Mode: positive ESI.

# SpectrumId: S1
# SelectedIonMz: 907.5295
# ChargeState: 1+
pico 282.947 intens. 24 [C4H5NaO11P+]
pico 625.533 intens. 12
pico 647.544 intens. 100 [C37H75O8+]
pico 665.655 intens. 4
ID: C47H81NaO13P+; most likely C47H81O13P as [M+Na]+. No structure assigned. This scan alone may not settle the call. Eluted at 2702 s.

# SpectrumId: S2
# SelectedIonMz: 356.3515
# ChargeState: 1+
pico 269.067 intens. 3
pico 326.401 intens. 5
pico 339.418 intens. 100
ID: Ion formula probably C22H46NO2+. Some main peaks are unassigned, so the spectrum may be mixed. Eluted at 2703 s.

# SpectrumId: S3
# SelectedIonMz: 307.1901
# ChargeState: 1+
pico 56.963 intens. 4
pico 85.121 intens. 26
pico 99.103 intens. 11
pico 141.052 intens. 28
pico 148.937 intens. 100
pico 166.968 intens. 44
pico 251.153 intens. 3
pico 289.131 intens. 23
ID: The ion is C18H27O4+. This scan alone may not settle the call. Some main peaks are unassigned, so the spectrum may be mixed. Eluted at 2705 s.

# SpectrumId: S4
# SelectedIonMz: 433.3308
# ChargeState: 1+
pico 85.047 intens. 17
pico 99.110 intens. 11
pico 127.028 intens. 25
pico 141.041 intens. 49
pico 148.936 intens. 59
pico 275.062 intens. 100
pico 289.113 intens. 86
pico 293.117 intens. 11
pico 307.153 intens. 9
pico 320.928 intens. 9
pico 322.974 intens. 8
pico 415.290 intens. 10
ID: Ion formula probably C27H45O4+. This scan alone may not settle the call. Some main peaks are unassigned, so the spectrum may be mixed. Eluted at 2707 s.

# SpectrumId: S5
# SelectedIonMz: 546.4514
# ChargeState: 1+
pico 345.271 intens. 3
pico 410.331 intens. 3
pico 416.371 intens. 3
pico 447.398 intens. 100 [C33H51+ (loss of CH9NO4)]
pico 459.515 intens. 4
pico 487.480 intens. 8
pico 500.526 intens. 3
pico 501.424 intens. 4
pico 511.329 intens. 11
pico 515.919 intens. 5
pico 528.528 intens. 18
pico 529.410 intens. 55
pico 530.682 intens. 4
pico 537.877 intens. 7
ID: Ion formula probably C34H60NO4+. Eluted at 2718 s.

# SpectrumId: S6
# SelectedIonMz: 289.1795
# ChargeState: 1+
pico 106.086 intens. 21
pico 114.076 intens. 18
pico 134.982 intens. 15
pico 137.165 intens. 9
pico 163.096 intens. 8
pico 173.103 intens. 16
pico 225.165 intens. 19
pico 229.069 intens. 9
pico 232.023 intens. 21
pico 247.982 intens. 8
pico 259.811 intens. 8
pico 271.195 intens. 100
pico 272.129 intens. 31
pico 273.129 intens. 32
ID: Ion formula probably C18H25O3+. This scan alone may not settle the call. Some main peaks are unassigned, so the spectrum may be mixed. Eluted at 2720 s.

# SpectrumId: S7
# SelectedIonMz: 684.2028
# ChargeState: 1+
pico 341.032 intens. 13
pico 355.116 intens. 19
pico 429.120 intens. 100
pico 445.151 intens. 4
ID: Likely siloxane background ion. This scan alone may not settle the call. Eluted at 2725 s.

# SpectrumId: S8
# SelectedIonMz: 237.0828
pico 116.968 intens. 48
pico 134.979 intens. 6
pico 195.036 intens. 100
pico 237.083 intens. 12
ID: Likely calcium adduct ion: CaC8H21O3S+. Eluted at 2736 s.

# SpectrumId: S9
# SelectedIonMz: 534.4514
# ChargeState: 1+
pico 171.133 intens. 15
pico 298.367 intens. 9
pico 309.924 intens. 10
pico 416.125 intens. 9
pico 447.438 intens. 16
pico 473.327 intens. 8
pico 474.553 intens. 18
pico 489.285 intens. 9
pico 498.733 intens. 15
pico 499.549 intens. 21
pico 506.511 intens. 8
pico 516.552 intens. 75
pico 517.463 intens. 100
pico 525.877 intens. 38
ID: Ion formula probably C33H60NO4+. This scan alone may not settle the call. Some main peaks are unassigned, so the spectrum may be mixed. Eluted at 2740 s.

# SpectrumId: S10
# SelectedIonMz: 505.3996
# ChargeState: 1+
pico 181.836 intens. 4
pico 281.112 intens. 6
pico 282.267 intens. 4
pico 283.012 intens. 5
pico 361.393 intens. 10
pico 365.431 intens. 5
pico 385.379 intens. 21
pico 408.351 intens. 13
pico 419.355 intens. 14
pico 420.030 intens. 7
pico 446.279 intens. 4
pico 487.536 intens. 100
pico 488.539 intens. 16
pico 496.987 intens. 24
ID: Ion formula probably C30H53N2O4+. This scan alone may not settle the call. Some main peaks are unassigned, so the spectrum may be mixed. Eluted at 2741 s.

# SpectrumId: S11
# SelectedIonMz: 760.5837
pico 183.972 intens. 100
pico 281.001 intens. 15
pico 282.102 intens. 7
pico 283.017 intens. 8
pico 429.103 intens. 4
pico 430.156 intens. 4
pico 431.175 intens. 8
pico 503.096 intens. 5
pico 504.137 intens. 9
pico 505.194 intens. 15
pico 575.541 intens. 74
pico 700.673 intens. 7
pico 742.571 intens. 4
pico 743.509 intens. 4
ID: The ion is C42H83NO8P+. Some main peaks are unassigned, so the spectrum may be mixed. Eluted at 2745 s.

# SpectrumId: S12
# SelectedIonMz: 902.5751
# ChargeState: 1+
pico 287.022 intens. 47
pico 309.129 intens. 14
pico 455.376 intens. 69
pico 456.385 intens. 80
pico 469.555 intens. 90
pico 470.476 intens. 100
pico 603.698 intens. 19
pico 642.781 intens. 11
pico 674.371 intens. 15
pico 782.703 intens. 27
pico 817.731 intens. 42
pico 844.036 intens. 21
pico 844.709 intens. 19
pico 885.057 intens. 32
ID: Ion formula probably C47H85NO13P+. This scan alone may not settle the call. Eluted at 2757 s.

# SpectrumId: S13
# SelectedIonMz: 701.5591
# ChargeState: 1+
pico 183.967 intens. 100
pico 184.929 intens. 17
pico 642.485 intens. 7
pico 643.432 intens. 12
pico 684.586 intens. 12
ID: Ion formula probably C39H78N2O6P+. Eluted at 2759 s.

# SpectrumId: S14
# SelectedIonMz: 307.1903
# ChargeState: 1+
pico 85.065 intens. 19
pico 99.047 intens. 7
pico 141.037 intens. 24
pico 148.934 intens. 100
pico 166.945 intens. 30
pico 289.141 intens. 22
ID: Ion formula probably C18H27O4+. This scan alone may not settle the call. Some main peaks are unassigned, so the spectrum may be mixed. Eluted at 2765 s.

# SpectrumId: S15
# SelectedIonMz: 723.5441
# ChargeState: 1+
pico 146.982 intens. 12 [C2H5NaO4P+]
pico 540.475 intens. 100 [C34H63NNaO2+]
pico 664.467 intens. 39 [C36H68NNaO6P+ (loss of C3H9N)]
pico 723.542 intens. 4 [C39H77N2NaO6P+ precursor]
ID: A weak lead: SM 34:2;O2, C39H77N2O6P, [M+Na]+. Eluted at 2765 s.

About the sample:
Organism or sample type: Homo sapiens
MS platform: LTQ Orbitrap Velos
Material: Calu-3 2B4 cells
Treatment: MERS-CoV delta16 mutant infection
Method: lipidomics, positive mode
Time: 0 hours
Study: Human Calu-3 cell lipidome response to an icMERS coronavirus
